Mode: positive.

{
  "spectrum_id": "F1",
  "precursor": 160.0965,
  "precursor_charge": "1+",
  "peaks": {"44.0489": [7, "C2H6N+"], "55.0541": [34, "C4H7+"], "56.0489": [24, "C3H6N+"], "72.9374": 5, "79.0544": [6, "C6H7+ loss of CH7NO3"], "82.0653": [7, "C5H8N+ loss of C2H6O3"], "83.0475": 7, "97.1006": 6, "100.0756": [100, "C5H10NO+ loss of C2H4O2"], "125.0971": 9}
}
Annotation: Tentatively C2:0 N-Acyl 5-aminovaleric acid, CC(=O)NCCCCC(=O)O (C7H13NO3, [M+H]+). tR 2.5 min.
Ranked candidates for C7H13NO3 [M+H]+: C2:0 N-Acyl 5-aminovaleric acid, CC(=O)NCCCCC(=O)O 0.63; something else 0.37

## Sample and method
Organism: Aspergillus section Flavi
MS platform: Agilent Quadrupole Time-of-Flight LC/MS
Medium: Czapek yeast agar (CYA)
Time: 7 days
Extract: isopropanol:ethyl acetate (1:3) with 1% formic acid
Material: agar culture plugs
Project: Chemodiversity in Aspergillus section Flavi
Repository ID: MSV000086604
